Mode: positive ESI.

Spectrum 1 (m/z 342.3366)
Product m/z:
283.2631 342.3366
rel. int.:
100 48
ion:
[C18H35O2+ (loss of C3H9N)] [precursor]
Assignment: Tentatively hexadecanoylcholine, CCCCCCCCCCCCCCCC(=O)OCC[N+](C)(C)C or a related isomer (C21H44NO2, [M]+). Class: Organonitrogen compounds. Estimated probability 0.52. It comes off at 14.4 min. Collision energy 32.
Chance of each structure for C21H44NO2 [M]+: hexadecanoylcholine, CCCCCCCCCCCCCCCC(=O)OCC[N+](C)(C)C 0.42 | something else 0.58

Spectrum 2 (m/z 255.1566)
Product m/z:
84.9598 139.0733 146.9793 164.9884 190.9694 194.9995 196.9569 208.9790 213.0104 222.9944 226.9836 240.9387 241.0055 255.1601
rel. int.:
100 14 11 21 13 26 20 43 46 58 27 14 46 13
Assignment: Not annotated. The spectrum may be mixed. It comes off at 14.5 min. Collision energy 32.

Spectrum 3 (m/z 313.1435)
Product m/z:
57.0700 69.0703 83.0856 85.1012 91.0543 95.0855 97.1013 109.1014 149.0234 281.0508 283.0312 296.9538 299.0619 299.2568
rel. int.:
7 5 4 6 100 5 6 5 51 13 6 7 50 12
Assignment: Low-mass fragments fit 97.1013 C7H13+, 95.0855 C7H11+, 91.0543 C7H7+, 85.1012 C6H13+, 57.0700 C4H9+. It comes off at 14.4 min. Collision energy 32.

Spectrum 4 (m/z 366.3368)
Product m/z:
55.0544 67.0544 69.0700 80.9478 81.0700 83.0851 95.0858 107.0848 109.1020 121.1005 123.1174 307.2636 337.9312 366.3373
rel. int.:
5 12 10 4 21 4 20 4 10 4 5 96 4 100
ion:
[C4H7+] [C5H7+] [C5H9+] - [C6H9+] [C6H11+] [C7H11+] [C8H11+] [C8H13+] [C9H13+] [C9H15+] [C20H35O2+ (loss of C3H9N)] - [precursor]
Assignment: Tentatively the lipid FA 18:2 ester of choline (C23H44NO2, [M]+). Estimated probability 0.64. It comes off at 14.4 min. Collision energy 32.

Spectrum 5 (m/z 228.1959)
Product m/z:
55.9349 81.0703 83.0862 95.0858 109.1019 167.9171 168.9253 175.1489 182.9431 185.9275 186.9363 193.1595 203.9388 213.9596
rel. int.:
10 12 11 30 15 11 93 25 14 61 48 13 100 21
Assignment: Best ion formula, uncertain: C13H26NO2+. The call may need more than this one scan. Much of the strong signal is not assigned to this ion. The spectrum may be mixed. It comes off at 14.4 min. Collision energy 32.

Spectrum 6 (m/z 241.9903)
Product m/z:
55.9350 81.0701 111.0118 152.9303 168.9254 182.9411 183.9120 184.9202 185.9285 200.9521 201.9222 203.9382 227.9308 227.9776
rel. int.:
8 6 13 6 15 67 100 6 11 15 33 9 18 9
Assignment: Reads as inorganic or metal-containing ion. Estimated probability 0.80. It comes off at 14.4 min. Collision energy 32.

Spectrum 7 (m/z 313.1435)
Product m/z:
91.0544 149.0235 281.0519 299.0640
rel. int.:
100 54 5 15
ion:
[C7H7+] [C8H5O3+] - -
Assignment: [M+H]+ of C19H20O4; probably Benzyl butyl phthalate, CCCCOC(=O)c1ccccc1C(=O)OCc1ccccc1 or a near isomer. Estimated probability 0.73. It comes off at 14.4 min. Collision energy 32.
Chance of each structure for C19H20O4 [M+H]+: Benzyl butyl phthalate, CCCCOC(=O)c1ccccc1C(=O)OCc1ccccc1 0.73 | something else 0.27

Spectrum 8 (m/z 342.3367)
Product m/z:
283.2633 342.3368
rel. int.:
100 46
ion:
[C18H35O2+ (loss of C3H9N)] [precursor]
Assignment: Tentatively hexadecanoylcholine, CCCCCCCCCCCCCCCC(=O)OCC[N+](C)(C)C or a related isomer (C21H44NO2, [M]+). Estimated probability 0.52. It comes off at 14.4 min. Collision energy 32.
Chance of each structure for C21H44NO2 [M]+: hexadecanoylcholine, CCCCCCCCCCCCCCCC(=O)OCC[N+](C)(C)C 0.42 | something else 0.58

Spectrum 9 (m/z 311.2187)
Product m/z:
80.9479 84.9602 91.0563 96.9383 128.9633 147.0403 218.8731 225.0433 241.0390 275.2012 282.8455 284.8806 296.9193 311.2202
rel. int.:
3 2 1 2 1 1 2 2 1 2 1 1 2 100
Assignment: Best ion formula, uncertain: C16H32NaO4+. A better scan would help confirm this. It comes off at 14.4 min. Collision energy 32.

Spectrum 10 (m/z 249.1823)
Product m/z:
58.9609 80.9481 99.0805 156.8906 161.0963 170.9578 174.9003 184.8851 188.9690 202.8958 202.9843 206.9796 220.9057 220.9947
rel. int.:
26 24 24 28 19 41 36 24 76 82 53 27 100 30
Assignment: Reads as inorganic or metal-containing ion. Estimated probability 0.80. The spectrum may be mixed. It comes off at 14.4 min. Collision energy 32.

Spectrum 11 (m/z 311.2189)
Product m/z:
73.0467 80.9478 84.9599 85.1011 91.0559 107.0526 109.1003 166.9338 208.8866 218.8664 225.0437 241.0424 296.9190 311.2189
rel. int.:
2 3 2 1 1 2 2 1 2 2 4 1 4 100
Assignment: Best ion formula, uncertain: C16H32NaO4+. A better scan would help confirm this. It comes off at 14.3 min. Collision energy 32.

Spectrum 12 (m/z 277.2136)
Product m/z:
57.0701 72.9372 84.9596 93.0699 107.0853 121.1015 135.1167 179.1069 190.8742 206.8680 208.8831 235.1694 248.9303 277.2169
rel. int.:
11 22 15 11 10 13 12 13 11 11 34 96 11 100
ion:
[C4H9+] - - [C7H9+] [C8H11+] [C9H13+] [C10H15+] [C11H15O2+ (loss of C7H14)] - - - [C15H23O2+ (loss of C3H6)] - [precursor]
Assignment: Best ion formula, uncertain: C18H29O2+. Estimated probability 0.72. It comes off at 14.4 min. Collision energy 32.

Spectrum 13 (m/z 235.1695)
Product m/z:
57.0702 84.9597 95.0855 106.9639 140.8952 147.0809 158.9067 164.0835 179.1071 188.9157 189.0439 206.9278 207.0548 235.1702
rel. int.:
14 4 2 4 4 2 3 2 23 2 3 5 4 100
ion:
[C4H9+] - [C7H11+] - - [C10H11O+ (loss of C5H12O)] - [C10H12O2+•] [C11H15O2+ (loss of C4H8)] - - - - [precursor]
Assignment: C15H23O2+; most likely C15H22O2 as [M+H]+. No structure assigned. Estimated probability 0.76. It comes off at 14.5 min. Collision energy 32.
Chance of each structure for C15H22O2 [M+H]+: Petasol, C=C(C)C1CC2(C)C(=CC1=O)CCC(O)C2C 0.17 | 3,5-Ditert-butyl-4-hydroxybenzaldehyde, CC(C)(C)c1cc(C=O)cc(C(C)(C)C)c1O 0.13 | 3,5-Di-tert-butylsalicylaldehyde, CC(C)(C)c1cc(C=O)c(O)c(C(C)(C)C)c1 0.03 | something else 0.67

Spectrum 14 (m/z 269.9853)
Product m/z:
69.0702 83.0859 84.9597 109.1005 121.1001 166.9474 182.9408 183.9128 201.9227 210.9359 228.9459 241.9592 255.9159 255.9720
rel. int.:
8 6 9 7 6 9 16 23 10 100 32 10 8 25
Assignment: Reads as inorganic or metal-containing ion. Estimated probability 0.80. It comes off at 14.4 min. Collision energy 32.

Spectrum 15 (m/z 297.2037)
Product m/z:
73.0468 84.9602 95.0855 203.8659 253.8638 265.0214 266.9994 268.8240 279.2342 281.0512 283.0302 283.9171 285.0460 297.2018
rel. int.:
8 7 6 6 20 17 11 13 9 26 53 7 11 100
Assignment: Reads as siloxane background ion. A better scan would help confirm this. Estimated probability 0.93. The spectrum may be mixed. It comes off at 14.5 min. Collision energy 32.

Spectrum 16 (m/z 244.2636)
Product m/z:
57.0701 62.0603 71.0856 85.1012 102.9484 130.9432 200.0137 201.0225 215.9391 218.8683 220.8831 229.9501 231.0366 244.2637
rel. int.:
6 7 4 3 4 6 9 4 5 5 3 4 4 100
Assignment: C15H34NO+; most likely C15H33NO as [M+H]+. No structure assigned. It comes off at 14.4 min. Collision energy 32.

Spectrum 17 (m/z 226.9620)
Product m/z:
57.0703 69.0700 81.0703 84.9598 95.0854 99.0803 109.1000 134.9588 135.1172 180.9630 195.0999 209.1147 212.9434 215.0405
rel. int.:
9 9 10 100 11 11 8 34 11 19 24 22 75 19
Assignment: Unknown. The spectrum may be mixed. It comes off at 14.4 min. Collision energy 32.

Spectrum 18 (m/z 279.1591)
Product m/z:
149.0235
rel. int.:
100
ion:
[C8H5O3+]
Assignment: Tentatively Dibutyl phthalate, CCCCOC(=O)c1ccccc1C(=O)OCCCC or a related isomer (C16H22O4, [M+H]+). Estimated probability 0.67. It comes off at 14.4 min. Collision energy 32.
Chance of each structure for C16H22O4 [M+H]+: Dibutyl phthalate, CCCCOC(=O)c1ccccc1C(=O)OCCCC 0.67 | Diisobutyl phthalate, CC(C)COC(=O)c1ccccc1C(=O)OCC(C)C 0.09 | something else 0.24

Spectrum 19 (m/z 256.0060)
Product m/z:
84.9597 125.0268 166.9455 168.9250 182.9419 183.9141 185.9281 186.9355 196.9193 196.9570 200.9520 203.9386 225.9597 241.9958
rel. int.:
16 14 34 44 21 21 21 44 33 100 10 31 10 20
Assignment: Reads as inorganic or metal-containing ion. Estimated probability 0.80. It comes off at 14.4 min. Collision energy 32.

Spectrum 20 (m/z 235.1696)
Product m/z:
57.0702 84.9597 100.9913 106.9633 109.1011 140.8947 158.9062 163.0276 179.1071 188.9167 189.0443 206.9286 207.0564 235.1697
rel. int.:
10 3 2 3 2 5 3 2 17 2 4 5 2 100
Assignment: Ion formula C15H23O2+; adduct and structure open. The spectrum may be mixed. It comes off at 14.4 min. Collision energy 32.

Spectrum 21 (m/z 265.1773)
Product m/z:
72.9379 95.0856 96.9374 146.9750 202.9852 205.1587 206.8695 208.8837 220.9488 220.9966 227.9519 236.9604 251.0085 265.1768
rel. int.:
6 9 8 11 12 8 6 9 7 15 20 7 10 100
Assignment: Low-mass fragments fit 95.0856 C7H11+. It comes off at 14.5 min. Collision energy 32.

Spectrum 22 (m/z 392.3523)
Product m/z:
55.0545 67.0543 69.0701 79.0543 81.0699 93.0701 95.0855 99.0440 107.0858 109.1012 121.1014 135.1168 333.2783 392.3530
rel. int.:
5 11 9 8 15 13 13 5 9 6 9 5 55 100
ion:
[C4H7+] [C5H7+] [C5H9+] [C6H7+] [C6H9+] [C7H9+] [C7H11+] [C5H7O2+] [C8H11+] [C8H13+] [C9H13+] [C10H15+] [C22H37O2+ (loss of C3H9N)] [precursor]
Assignment: Probably FA 20:3 ester of choline, C25H46NO2, as [M]+. Estimated probability 0.73. It comes off at 14.4 min. Collision energy 32.

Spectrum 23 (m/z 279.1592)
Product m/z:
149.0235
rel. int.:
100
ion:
[C8H5O3+]
Assignment: Tentatively Dibutyl phthalate, CCCCOC(=O)c1ccccc1C(=O)OCCCC or a related isomer (C16H22O4, [M+H]+). Class: Benzene and substituted derivatives. Estimated probability 0.66. It comes off at 14.4 min. Collision energy 32.
Chance of each structure for C16H22O4 [M+H]+: Dibutyl phthalate, CCCCOC(=O)c1ccccc1C(=O)OCCCC 0.49 | Octyl hydrogen phthalate, CCCCCCCCOC(=O)c1ccccc1C(=O)O 0.05 | Butyl isobutyl phthalate, CCCCOC(=O)c1ccccc1C(=O)OCC(C)C 0.04 | Diisobutyl phthalate, CC(C)COC(=O)c1ccccc1C(=O)OCC(C)C 0.03 | something else 0.39

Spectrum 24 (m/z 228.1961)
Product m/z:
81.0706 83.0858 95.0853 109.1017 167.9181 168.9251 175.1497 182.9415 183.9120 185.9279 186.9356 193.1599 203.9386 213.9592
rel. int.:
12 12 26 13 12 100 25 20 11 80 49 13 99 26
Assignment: Best ion formula, uncertain: C13H26NO2+. The call may need more than this one scan. Much of the strong signal is not assigned to this ion. The spectrum may be mixed. It comes off at 14.4 min. Collision energy 32.

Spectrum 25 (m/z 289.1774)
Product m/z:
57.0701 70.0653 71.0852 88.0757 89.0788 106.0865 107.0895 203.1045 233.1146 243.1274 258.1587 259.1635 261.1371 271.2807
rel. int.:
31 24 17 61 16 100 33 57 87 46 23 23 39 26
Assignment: Precursor loses C4H8 to 233.1146. Low-mass fragments fit 106.0865 C4H12NO2+, 88.0757 C4H10NO+, 71.0852 C5H11+, 70.0653 C4H8N+, 57.0701 C4H9+. The spectrum may be mixed. It comes off at 14.5 min. Collision energy 32.

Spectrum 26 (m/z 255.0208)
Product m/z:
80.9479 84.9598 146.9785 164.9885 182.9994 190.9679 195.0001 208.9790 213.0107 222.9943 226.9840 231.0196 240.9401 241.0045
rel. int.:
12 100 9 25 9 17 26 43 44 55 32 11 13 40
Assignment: Probably not a sample metabolite as such: calcium adduct ion, CaC6H15O6S+. Estimated probability 0.57. It comes off at 14.4 min. Collision energy 32.

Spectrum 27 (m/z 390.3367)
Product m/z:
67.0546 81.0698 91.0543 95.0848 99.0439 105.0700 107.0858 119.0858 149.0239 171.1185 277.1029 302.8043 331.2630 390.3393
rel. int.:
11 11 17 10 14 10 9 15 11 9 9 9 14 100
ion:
[C5H7+] [C6H9+] [C7H7+] [C7H11+] [C5H7O2+] [C8H9+] [C8H11+] [C9H11+] - - - - [C22H35O2+ (loss of C3H9N)] [precursor]
Assignment: C25H44NO2+; most likely C25H44NO2 as [M]+. No structure assigned. Estimated probability 0.77. It comes off at 14.4 min. Collision energy 32.

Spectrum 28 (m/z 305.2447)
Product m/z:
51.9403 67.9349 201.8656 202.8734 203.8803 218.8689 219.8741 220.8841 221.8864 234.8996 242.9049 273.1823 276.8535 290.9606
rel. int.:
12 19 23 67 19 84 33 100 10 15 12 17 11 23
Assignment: Ion formula C18H34NaO2+; adduct and structure open. Another ion of the same compound would help confirm this. Much of the strong signal is not assigned to this ion. The spectrum may be mixed. It comes off at 14.4 min. Collision energy 32.

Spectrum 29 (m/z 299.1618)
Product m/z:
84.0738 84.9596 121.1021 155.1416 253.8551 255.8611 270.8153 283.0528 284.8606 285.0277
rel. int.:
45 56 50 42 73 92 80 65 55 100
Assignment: Best ion formula, uncertain: C17H24NaO3+. Another ion of the same compound would help confirm this. The spectrum may be mixed. It comes off at 14.4 min. Collision energy 32.

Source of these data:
Organism or sample type: Homo sapiens
Instrument: Thermo Q Exactive HF-X Orbitrap
Preparation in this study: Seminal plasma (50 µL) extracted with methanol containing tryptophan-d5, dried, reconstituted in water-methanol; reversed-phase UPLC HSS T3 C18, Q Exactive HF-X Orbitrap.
Material: NIST SRM 1950 blood plasma
Run type: standard
This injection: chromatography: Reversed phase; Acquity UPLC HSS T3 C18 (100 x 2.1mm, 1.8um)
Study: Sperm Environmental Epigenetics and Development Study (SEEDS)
